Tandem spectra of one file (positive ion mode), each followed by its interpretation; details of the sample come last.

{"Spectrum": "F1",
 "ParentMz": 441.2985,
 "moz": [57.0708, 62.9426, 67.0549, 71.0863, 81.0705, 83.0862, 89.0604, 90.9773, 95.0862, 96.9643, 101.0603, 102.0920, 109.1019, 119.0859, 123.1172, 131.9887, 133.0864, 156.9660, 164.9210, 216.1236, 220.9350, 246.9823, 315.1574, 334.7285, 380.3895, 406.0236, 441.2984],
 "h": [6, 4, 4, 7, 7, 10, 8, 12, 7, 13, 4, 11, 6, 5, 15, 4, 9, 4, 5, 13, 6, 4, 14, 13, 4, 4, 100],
 "ion": ["C4H9+", "", "C5H7+", "C5H11+", "C6H9+", "C6H11+", "", "", "C7H11+", "", "C5H9O2+", "", "C8H13+", "C9H11+", "C9H15+", "", "", "", "", "", "", "", "C17H24NaO4+", "", "", "", "C26H42NaO4+ precursor"]}
-> [M+Na]+ of C26H42O4; a weak lead is Diisononyl phthalate, CC(C)CCCCCCOC(=O)c1ccccc1C(=O)OCCCCCCC(C)C or something close to it. Likely class: Benzene and substituted derivatives. This ion alone may not settle the call. Eluted at 8.4 min. Energy setting: 27.5.

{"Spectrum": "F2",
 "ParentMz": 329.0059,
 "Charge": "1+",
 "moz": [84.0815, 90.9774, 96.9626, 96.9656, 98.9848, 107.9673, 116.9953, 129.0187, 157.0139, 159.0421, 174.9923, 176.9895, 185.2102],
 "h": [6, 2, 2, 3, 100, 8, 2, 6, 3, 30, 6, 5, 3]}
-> The ion is C9H19Cl3O4P+. What was isolated is the M+2 isotope of that ion. Eluted at 7.8 min. Energy setting: 27.5.

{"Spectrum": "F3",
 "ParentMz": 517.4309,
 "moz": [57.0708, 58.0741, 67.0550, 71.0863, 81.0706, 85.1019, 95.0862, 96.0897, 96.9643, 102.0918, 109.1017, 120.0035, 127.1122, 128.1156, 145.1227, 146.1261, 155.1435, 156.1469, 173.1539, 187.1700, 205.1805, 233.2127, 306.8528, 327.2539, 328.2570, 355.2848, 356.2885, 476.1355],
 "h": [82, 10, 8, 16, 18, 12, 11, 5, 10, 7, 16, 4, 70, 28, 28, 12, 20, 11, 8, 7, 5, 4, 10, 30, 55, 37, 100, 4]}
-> The ion is C29H58NO6+. Likely class: Glycerolipids. What was isolated is the M+1 isotope of that ion. Eluted at 8.0 min. Energy setting: 27.5.

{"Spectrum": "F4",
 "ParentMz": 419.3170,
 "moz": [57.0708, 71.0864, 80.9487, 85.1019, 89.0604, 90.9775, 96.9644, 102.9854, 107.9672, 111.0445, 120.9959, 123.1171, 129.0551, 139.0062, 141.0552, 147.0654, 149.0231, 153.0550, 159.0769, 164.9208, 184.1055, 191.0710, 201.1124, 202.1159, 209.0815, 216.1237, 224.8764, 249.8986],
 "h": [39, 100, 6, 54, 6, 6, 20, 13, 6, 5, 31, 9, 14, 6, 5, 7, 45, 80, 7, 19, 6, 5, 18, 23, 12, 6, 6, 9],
 "ion": ["C4H9+", "C5H11+", "", "C6H13+", "", "", "", "", "", "C6H7O2+", "", "C9H15+", "C6H9O3+", "", "C7H9O3+", "C6H11O4+", "C8H5O3+", "C8H9O3+", "", "", "", "C11H11O3+", "C10H17O4+", "", "C11H13O4+", "", "", ""]}
-> Likely formula C26H42O4 ([M+H]+, ion C26H43O4+). Likely class: Benzene and substituted derivatives. This scan alone may not settle the call. Eluted at 7.9 min. Energy setting: 27.5.
Possible structures for C26H42O4 [M+H]+ (probability): Maxacalcitol, C=C1C(=CC=C2CCCC3(C)C2CCC3C(C)OCCC(C)(C)O)CC(O)CC1O 0.32; Diisononyl phthalate, CC(C)CCCCCCOC(=O)c1ccccc1C(=O)OCCCCCCC(C)C 0.09; Octyl decyl phthalate, CCCCCCCCCCOC(=O)c1ccccc1C(=O)OCCCCCCCC 0.07; bis(4,5-dimethylheptyl) benzene-1,2-dicarboxylate, CCC(C)C(C)CCCOC(=O)c1ccccc1C(=O)OCCCC(C)C(C)CC 0.03; other 0.49

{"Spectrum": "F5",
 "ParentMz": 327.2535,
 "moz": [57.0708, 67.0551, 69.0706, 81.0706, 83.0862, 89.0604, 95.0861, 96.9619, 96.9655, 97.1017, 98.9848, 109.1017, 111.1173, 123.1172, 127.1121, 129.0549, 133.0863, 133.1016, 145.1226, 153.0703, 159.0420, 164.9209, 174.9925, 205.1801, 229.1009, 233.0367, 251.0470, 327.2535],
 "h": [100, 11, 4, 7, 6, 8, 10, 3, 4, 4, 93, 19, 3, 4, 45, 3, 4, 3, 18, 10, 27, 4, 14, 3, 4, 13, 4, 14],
 "ion": ["C4H9+", "C5H7+", "C5H9+", "C6H9+", "C6H11+", "", "C7H11+", "", "", "C7H13+", "", "C8H13+", "", "C9H15+", "C8H15O+", "", "", "", "C8H17O2+", "", "", "", "", "", "", "", "", "C19H35O4+ precursor"]}
-> Best ion formula, uncertain: C19H35O4+. This scan alone may not settle the call. The spectrum may be mixed. Eluted at 8.2 min. Energy setting: 27.5.

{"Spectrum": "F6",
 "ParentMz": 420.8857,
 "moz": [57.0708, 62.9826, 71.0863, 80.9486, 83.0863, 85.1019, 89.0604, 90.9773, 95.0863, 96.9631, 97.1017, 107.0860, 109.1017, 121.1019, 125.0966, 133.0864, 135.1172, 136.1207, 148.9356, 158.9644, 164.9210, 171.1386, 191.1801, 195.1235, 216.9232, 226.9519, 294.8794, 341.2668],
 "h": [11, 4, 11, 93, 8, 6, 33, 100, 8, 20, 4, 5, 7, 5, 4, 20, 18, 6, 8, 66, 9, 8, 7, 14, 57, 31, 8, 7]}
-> Reads as inorganic or metal-containing ion. Eluted at 8.7 min. Energy setting: 27.5.

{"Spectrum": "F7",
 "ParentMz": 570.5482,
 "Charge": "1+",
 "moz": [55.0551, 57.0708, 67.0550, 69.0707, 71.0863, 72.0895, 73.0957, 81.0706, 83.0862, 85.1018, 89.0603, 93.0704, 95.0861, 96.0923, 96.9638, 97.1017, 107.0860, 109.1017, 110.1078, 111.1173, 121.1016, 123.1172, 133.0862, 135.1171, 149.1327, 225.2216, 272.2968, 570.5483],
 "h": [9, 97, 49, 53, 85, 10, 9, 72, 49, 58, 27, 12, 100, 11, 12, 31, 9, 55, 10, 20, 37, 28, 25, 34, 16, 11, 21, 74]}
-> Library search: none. No confident formula. Small ions: 149.1327 C11H17+, 135.1171 C10H15+, 133.0862 C6H13O3+, 123.1172 C9H15+, 121.1016 C9H13+, 111.1173 C8H15+, 109.1017 C8H13+, 107.0860 C8H11+, 97.1017 C7H13+, 95.0861 C7H11+, 93.0704 C7H9+, 89.0603 C4H9O2+, 85.1018 C6H13+, 83.0862 C6H11+, 81.0706 C6H9+. Often a marker: 133.0862 (polyethylene glycol unit), 89.0603 (polyethylene glycol unit); isomers are possible. Eluted at 8.9 min. Energy setting: 27.5.

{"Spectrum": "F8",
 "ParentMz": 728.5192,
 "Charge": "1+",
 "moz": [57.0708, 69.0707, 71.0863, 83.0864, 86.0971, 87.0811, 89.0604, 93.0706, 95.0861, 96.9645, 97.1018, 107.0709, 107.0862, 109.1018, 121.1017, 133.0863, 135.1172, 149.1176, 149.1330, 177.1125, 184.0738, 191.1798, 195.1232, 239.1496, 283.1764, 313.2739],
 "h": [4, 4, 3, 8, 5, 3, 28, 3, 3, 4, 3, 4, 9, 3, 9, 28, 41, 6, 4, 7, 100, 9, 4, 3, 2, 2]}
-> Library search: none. No confident formula. Small ions: 149.1176 C7H17O3+, 135.1172 C10H15+, 133.0863 C6H13O3+, 121.1017 C9H13+, 107.0862 C8H11+, 89.0604 C4H9O2+. Often a marker: 133.0863 (polyethylene glycol unit), 89.0604 (polyethylene glycol unit); isomers are possible. Eluted at 7.8 min. Energy setting: 27.5.

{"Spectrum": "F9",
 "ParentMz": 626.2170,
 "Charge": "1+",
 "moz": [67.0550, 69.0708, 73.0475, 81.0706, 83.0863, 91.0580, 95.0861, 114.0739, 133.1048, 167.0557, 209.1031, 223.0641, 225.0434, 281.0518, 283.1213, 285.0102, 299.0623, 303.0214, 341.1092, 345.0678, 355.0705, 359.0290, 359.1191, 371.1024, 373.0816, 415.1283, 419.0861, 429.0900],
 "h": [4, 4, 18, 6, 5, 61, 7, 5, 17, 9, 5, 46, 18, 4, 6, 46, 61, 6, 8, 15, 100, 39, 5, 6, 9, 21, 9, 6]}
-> Reads as siloxane background ion. Eluted at 8.4 min. Energy setting: 27.5.

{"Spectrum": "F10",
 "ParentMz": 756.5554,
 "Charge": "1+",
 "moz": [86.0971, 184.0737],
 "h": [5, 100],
 "ion": ["C5H12N+", "C5H15NO4P+"]}
-> Likely formula C42H78NO8P ([M+H]+, ion C42H79NO8P+). Likely class: Glycerophospholipids. Eluted at 8.8 min. Energy setting: 27.5.

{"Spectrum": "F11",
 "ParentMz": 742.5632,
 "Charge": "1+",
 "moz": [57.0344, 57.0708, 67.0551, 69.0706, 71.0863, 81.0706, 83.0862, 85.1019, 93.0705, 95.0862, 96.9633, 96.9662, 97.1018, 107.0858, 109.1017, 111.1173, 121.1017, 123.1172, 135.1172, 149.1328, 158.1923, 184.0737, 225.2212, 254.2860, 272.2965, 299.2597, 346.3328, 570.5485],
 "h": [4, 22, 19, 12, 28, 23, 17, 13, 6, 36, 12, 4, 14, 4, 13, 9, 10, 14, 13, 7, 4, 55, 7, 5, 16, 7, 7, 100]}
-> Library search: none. Tentative formulas, best first: C45H76NO7+ (score 0.82, explains 80%). The first would be C45H75NO7 as [M+H]+. If C45H76NO7+: fragment formulas: 346.3328 C20H44NO3+, 299.2597 C18H35O3+, 272.2965 C17H38NO+, 254.2860 C17H36N+, 225.2212 C15H29O+, 149.1328 C11H17+, 135.1172 C10H15+, 123.1172 C9H15+, 121.1017 C9H13+, 111.1173 C8H15+, 109.1017 C8H13+, 97.1018 C7H13+, 95.0862 C7H11+, 93.0705 C7H9+, 85.1019 C6H13+, 83.0862 C6H11+, 81.0706 C6H9+, 71.0863 C5H11+, 69.0706 C5H9+, 67.0551 C5H7+, 57.0708 C4H9+. Eluted at 8.9 min. Energy setting: 27.5.

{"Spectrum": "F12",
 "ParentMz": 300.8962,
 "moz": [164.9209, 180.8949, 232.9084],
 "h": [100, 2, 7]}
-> Reads as inorganic or metal-containing ion. The spectrum may be mixed. Eluted at 8.0 min. Energy setting: 27.5.

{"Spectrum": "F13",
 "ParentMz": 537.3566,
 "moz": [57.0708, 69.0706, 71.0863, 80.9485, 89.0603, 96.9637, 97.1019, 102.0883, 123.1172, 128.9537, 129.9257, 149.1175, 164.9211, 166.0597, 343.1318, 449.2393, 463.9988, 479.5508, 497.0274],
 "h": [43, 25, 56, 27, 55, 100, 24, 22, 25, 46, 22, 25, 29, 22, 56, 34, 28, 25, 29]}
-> The ion is C29H54KO6+. This ion alone may not settle the call. Some main peaks are unassigned, so the spectrum may be mixed. Eluted at 8.4 min. Energy setting: 27.5.

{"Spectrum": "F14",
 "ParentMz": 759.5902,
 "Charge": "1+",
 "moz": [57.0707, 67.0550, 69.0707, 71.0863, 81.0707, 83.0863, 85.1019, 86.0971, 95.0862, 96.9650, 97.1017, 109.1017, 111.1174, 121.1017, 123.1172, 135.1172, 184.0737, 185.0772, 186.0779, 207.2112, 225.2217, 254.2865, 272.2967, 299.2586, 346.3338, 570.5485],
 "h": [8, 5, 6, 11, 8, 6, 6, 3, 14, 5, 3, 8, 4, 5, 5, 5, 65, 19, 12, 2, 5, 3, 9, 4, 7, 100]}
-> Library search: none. No confident formula. Small ions: 121.1017 C9H13+, 109.1017 C8H13+, 95.0862 C7H11+, 85.1019 C6H13+, 83.0863 C6H11+, 81.0707 C6H9+. Eluted at 8.8 min. Energy setting: 27.5.

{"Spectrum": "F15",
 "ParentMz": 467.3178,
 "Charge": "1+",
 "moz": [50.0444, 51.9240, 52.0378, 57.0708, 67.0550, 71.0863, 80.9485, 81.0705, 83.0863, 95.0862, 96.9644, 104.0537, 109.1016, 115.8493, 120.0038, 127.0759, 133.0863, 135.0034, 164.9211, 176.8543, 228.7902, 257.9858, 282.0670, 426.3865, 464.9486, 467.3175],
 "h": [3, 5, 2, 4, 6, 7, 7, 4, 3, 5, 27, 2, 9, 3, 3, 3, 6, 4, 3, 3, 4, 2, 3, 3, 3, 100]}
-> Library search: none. No confident formula. Small ions: 133.0863 C6H13O3+, 127.0759 C7H11O2+, 109.1016 C8H13+, 95.0862 C7H11+, 83.0863 C6H11+, 81.0705 C6H9+, 71.0863 C5H11+. Often a marker: 133.0863 (polyethylene glycol unit); isomers are possible. Eluted at 8.3 min. Energy setting: 27.5.

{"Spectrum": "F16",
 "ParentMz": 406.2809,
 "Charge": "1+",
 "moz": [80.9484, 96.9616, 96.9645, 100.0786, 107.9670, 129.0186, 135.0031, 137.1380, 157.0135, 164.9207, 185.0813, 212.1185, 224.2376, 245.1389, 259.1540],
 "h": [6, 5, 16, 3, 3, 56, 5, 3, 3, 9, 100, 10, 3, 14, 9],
 "ion": ["", "", "", "", "", "C5H5O4+", "", "", "", "", "C9H13O4+", "", "", "C12H21O5+", "C13H23O5+"]}
-> [M+NH4]+ of C20H36O7; a weak lead is CCCCCCOC(=O)C(O)(CC(=O)OCCCC)CC(=O)OCCCC or something close to it. Likely class: Carboxylic acids and derivatives. Eluted at 8.2 min. Energy setting: 27.5.
Possible structures for C20H36O7 [M+NH4]+ (probability): CCCCCCOC(=O)C(O)(CC(=O)OCCCC)CC(=O)OCCCC 0.41; CCCCCCOC(=O)CC(O)(CC(=O)OCCCC)C(=O)OCCCC (in silico) 0.07; other 0.52

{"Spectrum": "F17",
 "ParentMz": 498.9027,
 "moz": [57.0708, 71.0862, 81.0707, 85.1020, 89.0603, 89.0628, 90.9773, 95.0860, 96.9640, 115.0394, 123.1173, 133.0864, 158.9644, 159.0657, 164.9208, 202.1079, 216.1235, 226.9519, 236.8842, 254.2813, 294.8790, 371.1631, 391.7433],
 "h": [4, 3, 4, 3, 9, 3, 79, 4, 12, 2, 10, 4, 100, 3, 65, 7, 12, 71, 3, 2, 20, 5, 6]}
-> Reads as inorganic or metal-containing ion. Eluted at 8.1 min. Energy setting: 27.5.

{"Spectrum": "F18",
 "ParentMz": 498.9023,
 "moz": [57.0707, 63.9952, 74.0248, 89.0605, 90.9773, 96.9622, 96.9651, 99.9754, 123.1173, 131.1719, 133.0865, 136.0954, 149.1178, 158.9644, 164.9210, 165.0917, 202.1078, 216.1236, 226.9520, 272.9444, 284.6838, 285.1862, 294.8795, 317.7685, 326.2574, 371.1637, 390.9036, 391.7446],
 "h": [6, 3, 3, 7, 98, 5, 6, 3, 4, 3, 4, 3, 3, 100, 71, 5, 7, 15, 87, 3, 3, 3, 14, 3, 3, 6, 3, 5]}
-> Reads as inorganic or metal-containing ion. Eluted at 8.7 min. Energy setting: 27.5.

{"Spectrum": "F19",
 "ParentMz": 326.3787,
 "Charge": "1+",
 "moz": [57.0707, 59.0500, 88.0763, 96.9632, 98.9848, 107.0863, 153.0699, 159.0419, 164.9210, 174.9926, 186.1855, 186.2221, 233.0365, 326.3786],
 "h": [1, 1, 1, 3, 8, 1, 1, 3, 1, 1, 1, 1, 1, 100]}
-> Best ion formula, uncertain: C22H48N+. Eluted at 8.9 min. Energy setting: 27.5.

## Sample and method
Organism: Homo sapiens
Acquired on: Thermo Q Exactive Orbitrap
Study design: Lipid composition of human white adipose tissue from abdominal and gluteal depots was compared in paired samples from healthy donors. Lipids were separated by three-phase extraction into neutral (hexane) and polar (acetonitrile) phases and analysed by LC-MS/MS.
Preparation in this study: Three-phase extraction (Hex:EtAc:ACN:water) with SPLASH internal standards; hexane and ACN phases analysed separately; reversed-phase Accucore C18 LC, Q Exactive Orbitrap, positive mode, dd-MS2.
Extract: acetonitrile phase (polar lipids)
Material: adipose tissue
Clinical group: healthy
Sample metadata: chromatography: Reversed phase; Thermo Accucore C18 (150 x 2.1mm,2.6um)
Study: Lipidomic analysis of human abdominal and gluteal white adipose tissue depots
